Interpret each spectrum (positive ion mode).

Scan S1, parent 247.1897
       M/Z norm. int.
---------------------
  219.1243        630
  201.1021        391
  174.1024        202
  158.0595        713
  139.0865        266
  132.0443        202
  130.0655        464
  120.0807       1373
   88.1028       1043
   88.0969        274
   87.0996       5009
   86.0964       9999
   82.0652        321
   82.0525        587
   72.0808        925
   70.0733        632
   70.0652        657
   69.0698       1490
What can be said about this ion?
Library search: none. No confident formula. Low-mass fragments fit 120.0807 C8H10N+, 86.0964 C5H12N+, 72.0808 C4H10N+, 70.0652 C4H8N+, 69.0698 C5H9+. Possible markers: 86.0964 (leucine or isoleucine immonium). The spectrum may be mixed. Elutes at 157 s. CE 50.

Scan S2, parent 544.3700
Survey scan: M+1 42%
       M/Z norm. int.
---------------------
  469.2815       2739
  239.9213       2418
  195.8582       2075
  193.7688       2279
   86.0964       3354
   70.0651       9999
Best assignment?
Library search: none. No confident formula. Low-mass fragments fit 86.0964 C5H12N+, 70.0651 C4H8N+. Possible markers: 86.0964 (leucine or isoleucine immonium), 70.0651 (proline immonium). Elutes at 156 s. CE 50.

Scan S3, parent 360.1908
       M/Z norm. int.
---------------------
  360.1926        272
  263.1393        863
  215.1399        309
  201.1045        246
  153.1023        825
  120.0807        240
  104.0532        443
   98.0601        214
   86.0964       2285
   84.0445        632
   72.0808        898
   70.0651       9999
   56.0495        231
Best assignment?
[M+H]+ of C19H25N3O4; probably Pro-Pro-Phe, O=C(O)C(Cc1ccccc1)NC(=O)C1CCCN1C(=O)C1CCCN1 or a near isomer. Estimated probability 0.72. The spectrum may be mixed. Elutes at 156 s. CE 50.
Peaks: 70.0651 C4H8N+; 72.0808 C4H10N+; 84.0445 C4H6NO+; 86.0964 C5H12N+; 153.1023 C8H13N2O+; 263.1393 C14H19N2O3+; 360.1926 C19H26N3O4+ (precursor)
Candidates for C19H25N3O4 [M+H]+, with the chance of each: Pro-Pro-Phe, O=C(O)C(Cc1ccccc1)NC(=O)C1CCCN1C(=O)C1CCCN1: 0.72; not listed: 0.28

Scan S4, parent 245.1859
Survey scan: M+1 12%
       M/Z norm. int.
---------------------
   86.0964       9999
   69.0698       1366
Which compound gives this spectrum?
Tentatively H-Leu-Ile-OH, CCC(C)C(NC(=O)C(N)CC(C)C)C(=O)O or a related isomer (C12H24N2O3, [M+H]+). Likely class: Carboxylic acids and derivatives. Estimated probability 0.52. Elutes at 158 s. CE 50.
Peaks: 69.0698 C5H9+; 86.0964 C5H12N+
Candidates for C12H24N2O3 [M+H]+, with the chance of each: Isoleucylisoleucine, CCC(C)C(N)C(=O)NC(C(=O)O)C(C)CC: 0.06; Leucylleucine, CC(C)CC(N)C(=O)NC(CC(C)C)C(=O)O: 0.05; H-Leu-Ile-OH, CCC(C)C(NC(=O)C(N)CC(C)C)C(=O)O: 0.05; H-Ile-Leu-OH, CCC(C)C(N)C(=O)NC(CC(C)C)C(=O)O: 0.04; not listed: 0.80

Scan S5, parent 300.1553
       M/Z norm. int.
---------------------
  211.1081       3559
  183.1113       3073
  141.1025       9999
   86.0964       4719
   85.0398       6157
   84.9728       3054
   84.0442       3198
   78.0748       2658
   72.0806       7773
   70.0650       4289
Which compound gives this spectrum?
Ion formula probably C13H22N3O5+. Estimated probability 0.59. Elutes at 156 s. CE 50.
Peaks: 70.0650 C4H8N+; 72.0806 C4H10N+; 84.0442 C4H6NO+; 85.0398 C3H5N2O+; 86.0964 C5H12N+; 141.1025 C7H13N2O+; 211.1081 C10H15N2O3+

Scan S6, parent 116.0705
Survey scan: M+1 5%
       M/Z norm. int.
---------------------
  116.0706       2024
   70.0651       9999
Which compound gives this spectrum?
[M+H]+ of C5H9NO2: Proline, O=C(O)C1CCCN1. Likely class: Carboxylic acids and derivatives. A better scan would help confirm this. Estimated probability 0.90. Elutes at 159 s. CE 50.
Peaks: 70.0651 C4H8N+ pyrrolinium (proline/pyrrolidine immonium); 116.0706 C5H10NO2+ (precursor)
Candidates for C5H9NO2 [M+H]+, with the chance of each: Proline, O=C(O)C1CCCN1: 0.90; not listed: 0.10

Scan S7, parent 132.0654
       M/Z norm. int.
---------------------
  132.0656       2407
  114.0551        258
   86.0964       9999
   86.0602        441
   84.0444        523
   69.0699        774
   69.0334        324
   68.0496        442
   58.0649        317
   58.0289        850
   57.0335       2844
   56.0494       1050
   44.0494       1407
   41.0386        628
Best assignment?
The ion is C5H10NO3+. Much of the strong signal is not assigned to this ion. The spectrum may be mixed. Elutes at 161 s. CE 50.

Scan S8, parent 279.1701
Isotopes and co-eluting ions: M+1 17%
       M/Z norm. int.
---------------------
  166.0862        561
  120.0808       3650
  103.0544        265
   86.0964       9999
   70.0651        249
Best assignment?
Tentatively H-Leu-Phe-OH, CC(C)CC(N)C(=O)NC(Cc1ccccc1)C(=O)O or a related isomer (C15H22N2O3, [M+H]+). Likely class: Carboxylic acids and derivatives. Estimated probability 0.53. Elutes at 157 s. CE 50.
Peaks: 86.0964 C5H12N+; 120.0808 C8H10N+; 166.0862 C9H12NO2+
Candidates for C15H22N2O3 [M+H]+, with the chance of each: H-Leu-Phe-OH, CC(C)CC(N)C(=O)NC(Cc1ccccc1)C(=O)O: 0.53; H-Ile-Phe, CCC(C)C(N)C(=O)NC(Cc1ccccc1)C(=O)O: 0.06; not listed: 0.41

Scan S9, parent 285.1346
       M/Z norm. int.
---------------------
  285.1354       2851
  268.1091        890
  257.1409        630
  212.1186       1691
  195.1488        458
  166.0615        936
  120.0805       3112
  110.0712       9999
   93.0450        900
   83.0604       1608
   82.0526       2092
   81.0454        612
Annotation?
[M+H]+ of C15H16N4O2; probably CYCLO(-HIS-PHE), O=C1NC(Cc2cnc[nH]2)C(=O)NC1Cc1ccccc1 or a near isomer. Likely class: Carboxylic acids and derivatives. Estimated probability 0.71. Elutes at 159 s. CE 50.
Peaks: 81.0454 C4H5N2+; 83.0604 C4H7N2+; 93.0450 C5H5N2+; 110.0712 C5H8N3+; 120.0805 C8H10N+; 166.0615 C7H8N3O2+; 212.1186 C13H14N3+; 285.1354 C15H17N4O2+ (precursor)
Candidates, with the chance of each: CYCLO(-HIS-PHE), O=C1NC(Cc2cnc[nH]2)C(=O)NC1Cc1ccccc1 as [M+H]+: 0.71; Phe-his, NC(Cc1ccccc1)C(=O)NC(Cc1cnc[nH]1)C(=O)O as [M+H-H2O]+: 0.09; not listed: 0.20

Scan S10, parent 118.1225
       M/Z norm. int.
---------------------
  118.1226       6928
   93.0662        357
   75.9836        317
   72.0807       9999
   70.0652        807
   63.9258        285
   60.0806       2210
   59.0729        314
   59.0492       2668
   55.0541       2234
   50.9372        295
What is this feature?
C6H16NO+; most likely C6H16NO as [M]+. No structure assigned. Estimated probability 0.84. The spectrum may be mixed. Elutes at 156 s. CE 50.
Peaks: 55.0541 C4H7+; 59.0492 C3H7O+; 60.0806 C3H10N+; 70.0652 C4H8N+; 72.0807 C4H10N+; 118.1226 C6H16NO+ (precursor)
Candidates for C6H16NO [M]+, with the chance of each: 2-methylcholine, CC(O)C[N+](C)(C)C: 0.44; 3-hydroxypropyl(trimethyl)azanium, C[N+](C)(C)CCCO: 0.26; not listed: 0.30

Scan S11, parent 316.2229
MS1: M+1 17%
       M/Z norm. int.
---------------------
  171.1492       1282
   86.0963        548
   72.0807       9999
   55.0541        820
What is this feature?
[M+H]+ of C15H29N3O4; probably CC(C)C(N)C(=O)NC(C(=O)NC(C(=O)O)C(C)C)C(C)C or a near isomer. Likely class: Polypeptides. Estimated probability 0.77. Elutes at 158 s. CE 50.
Peaks: 55.0541 C4H7+; 72.0807 C4H10N+; 86.0963 C5H12N+; 171.1492 C9H19N2O+
Candidates for C15H29N3O4 [M+H]+, with the chance of each: CC(C)C(N)C(=O)NC(C(=O)NC(C(=O)O)C(C)C)C(C)C: 0.77; not listed: 0.23

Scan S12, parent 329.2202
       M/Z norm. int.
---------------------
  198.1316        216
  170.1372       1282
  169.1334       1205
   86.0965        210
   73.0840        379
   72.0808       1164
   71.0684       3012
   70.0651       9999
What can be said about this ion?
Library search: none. No confident formula. Low-mass fragments fit 169.1334 C9H17N2O+, 72.0808 C4H10N+, 70.0651 C4H8N+. Possible markers: 70.0651 (proline immonium). The spectrum may be mixed. Elutes at 158 s. CE 50.

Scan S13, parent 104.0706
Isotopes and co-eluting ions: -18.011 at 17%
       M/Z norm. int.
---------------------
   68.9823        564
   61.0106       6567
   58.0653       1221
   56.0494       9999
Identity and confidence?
C4H10NO2+; most likely C4H9NO2 as [M+H]+. No structure assigned. Estimated probability 0.85. Elutes at 157 s. CE 50.
Peaks: 56.0494 C3H6N+; 58.0653 C3H8N+
Candidates for C4H9NO2 [M+H]+, with the chance of each: (3-aminooxetan-3-yl)methanol, NC1(CO)COC1: 0.11; not listed: 0.89

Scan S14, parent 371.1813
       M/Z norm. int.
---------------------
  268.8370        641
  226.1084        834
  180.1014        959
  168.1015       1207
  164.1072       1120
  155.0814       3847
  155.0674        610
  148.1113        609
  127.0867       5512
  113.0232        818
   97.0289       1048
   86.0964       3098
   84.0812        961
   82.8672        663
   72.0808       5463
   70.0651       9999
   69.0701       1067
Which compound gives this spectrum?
Ion formula probably C17H27N2O7+. Estimated probability 0.57. The spectrum may be mixed. Elutes at 157 s. CE 50.
Peaks: 69.0701 C5H9+; 70.0651 C4H8N+; 72.0808 C4H10N+; 84.0812 C5H10N+; 86.0964 C5H12N+; 97.0289 C5H5O2+; 113.0232 C5H5O3+; 127.0867 C6H11N2O+; 148.1113 C10H14N+; 155.0814 C7H11N2O2+; 164.1072 C10H14NO+; 168.1015 C9H14NO2+; 180.1014 C10H14NO2+

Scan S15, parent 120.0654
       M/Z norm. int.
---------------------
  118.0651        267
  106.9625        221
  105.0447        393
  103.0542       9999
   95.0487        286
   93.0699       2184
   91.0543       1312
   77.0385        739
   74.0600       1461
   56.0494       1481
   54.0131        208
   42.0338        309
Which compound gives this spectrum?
The ion is C4H10NO3+. The spectrum may be mixed. Elutes at 157 s. CE 50.

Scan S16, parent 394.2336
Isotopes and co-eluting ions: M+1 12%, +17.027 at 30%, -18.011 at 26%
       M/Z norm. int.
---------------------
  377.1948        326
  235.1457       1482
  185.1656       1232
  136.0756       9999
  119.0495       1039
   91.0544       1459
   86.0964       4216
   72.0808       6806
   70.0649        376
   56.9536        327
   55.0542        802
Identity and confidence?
Tentatively Tyr-Val-Leu, CC(C)CC(NC(=O)C(NC(=O)C(N)Cc1ccc(O)cc1)C(C)C)C(=O)O or a related isomer (C20H31N3O5, [M+H]+). Estimated probability 0.52. Elutes at 159 s. CE 50.
Peaks: 55.0542 C4H7+; 72.0808 C4H10N+; 86.0964 C5H12N+; 91.0544 C7H7+; 119.0495 C8H7O+; 136.0756 C8H10NO+; 185.1656 C10H21N2O+
Candidates for C20H31N3O5 [M+H]+, with the chance of each: Tyr-Val-Leu, CC(C)CC(NC(=O)C(NC(=O)C(N)Cc1ccc(O)cc1)C(C)C)C(=O)O: 0.25; Tyr-Val-Ile, CCC(C)C(NC(=O)C(NC(=O)C(N)Cc1ccc(O)cc1)C(C)C)C(=O)O: 0.07; not listed: 0.68

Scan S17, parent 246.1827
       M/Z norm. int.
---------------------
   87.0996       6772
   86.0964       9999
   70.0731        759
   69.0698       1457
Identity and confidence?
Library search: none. No confident formula. Low-mass fragments fit 86.0964 C5H12N+, 69.0698 C5H9+. Possible markers: 86.0964 (leucine or isoleucine immonium). The spectrum may be mixed. Elutes at 157 s. CE 50.

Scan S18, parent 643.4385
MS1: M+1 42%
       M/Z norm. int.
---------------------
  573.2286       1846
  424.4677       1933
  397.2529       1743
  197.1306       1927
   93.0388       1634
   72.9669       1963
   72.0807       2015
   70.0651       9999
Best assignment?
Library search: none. No confident formula. Low-mass fragments fit 72.0807 C4H10N+, 70.0651 C4H8N+. Possible markers: 70.0651 (proline immonium). Elutes at 160 s. CE 50.

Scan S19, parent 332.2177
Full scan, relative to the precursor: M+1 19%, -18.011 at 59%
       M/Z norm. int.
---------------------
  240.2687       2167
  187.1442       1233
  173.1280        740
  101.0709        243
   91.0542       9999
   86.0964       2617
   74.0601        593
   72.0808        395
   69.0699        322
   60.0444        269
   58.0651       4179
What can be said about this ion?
C15H30N3O5+; most likely C15H29N3O5 as [M+H]+. No structure assigned. A better scan would help confirm this. Estimated probability 0.92. Elutes at 158 s. CE 50.
Peaks: 58.0651 C3H8N+; 74.0601 C3H8NO+; 86.0964 C5H12N+; 91.0542 C7H7+; 173.1280 C8H17N2O2+; 187.1442 C9H19N2O2+
Candidates for C15H29N3O5 [M+H]+, with the chance of each: Ile-Thr-Val, CCC(C)C(N)C(=O)NC(C(=O)NC(C(=O)O)C(C)C)C(C)O: 0.45; Leu-Thr-Val, CC(C)CC(N)C(=O)NC(C(=O)NC(C(=O)O)C(C)C)C(C)O: 0.07; not listed: 0.48

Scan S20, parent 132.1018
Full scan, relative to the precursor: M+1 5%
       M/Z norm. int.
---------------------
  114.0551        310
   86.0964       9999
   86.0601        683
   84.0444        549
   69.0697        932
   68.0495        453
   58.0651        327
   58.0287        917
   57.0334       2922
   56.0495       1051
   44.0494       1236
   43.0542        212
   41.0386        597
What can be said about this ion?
[M+H]+ of C6H13NO2; probably Leucine, CC(C)CC(N)C(=O)O or a near isomer. Likely class: Carboxylic acids and derivatives. Estimated probability 0.84. Elutes at 159 s. CE 50.
Peaks: 41.0386 C3H5+; 44.0494 C2H6N+; 56.0495 C3H6N+; 57.0334 C3H5O+; 58.0287 C2H4NO+; 68.0495 C4H6N+; 69.0697 C5H9+; 84.0444 C4H6NO+; 86.0601 C4H8NO+; 86.0964 C5H12N+
Candidates for C6H13NO2 [M+H]+, with the chance of each: Leucine, CC(C)CC(N)C(=O)O: 0.84; not listed: 0.16

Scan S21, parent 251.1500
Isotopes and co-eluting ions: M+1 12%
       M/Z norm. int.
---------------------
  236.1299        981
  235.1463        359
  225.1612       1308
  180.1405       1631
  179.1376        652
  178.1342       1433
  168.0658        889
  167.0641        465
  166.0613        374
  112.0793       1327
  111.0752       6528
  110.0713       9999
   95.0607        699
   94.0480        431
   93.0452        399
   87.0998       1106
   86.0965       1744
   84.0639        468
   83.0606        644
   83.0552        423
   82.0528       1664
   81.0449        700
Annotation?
Ion formula probably C12H19N4O2+. Likely class: Carboxylic acids and derivatives. Estimated probability 0.82. Elutes at 157 s. CE 50.
Peaks: 81.0449 C4H5N2+; 83.0606 C4H7N2+; 86.0965 C5H12N+; 95.0607 C5H7N2+; 110.0713 C5H8N3+; 178.1342 C10H16N3+

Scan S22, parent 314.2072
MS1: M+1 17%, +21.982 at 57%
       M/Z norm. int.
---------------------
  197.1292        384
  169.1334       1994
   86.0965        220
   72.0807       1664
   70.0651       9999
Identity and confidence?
Tentatively Pro-Val-Val, CC(C)C(NC(=O)C(NC(=O)C1CCCN1)C(C)C)C(=O)O or a related isomer (C15H27N3O4, [M+H]+). Estimated probability 0.67. Elutes at 160 s. CE 50.
Peaks: 70.0651 C4H8N+; 72.0807 C4H10N+; 169.1334 C9H17N2O+
Candidates for C15H27N3O4 [M+H]+, with the chance of each: Pro-Val-Val, CC(C)C(NC(=O)C(NC(=O)C1CCCN1)C(C)C)C(=O)O: 0.67; not listed: 0.33

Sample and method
Instrument: Thermo Orbitrap Exploris 240
This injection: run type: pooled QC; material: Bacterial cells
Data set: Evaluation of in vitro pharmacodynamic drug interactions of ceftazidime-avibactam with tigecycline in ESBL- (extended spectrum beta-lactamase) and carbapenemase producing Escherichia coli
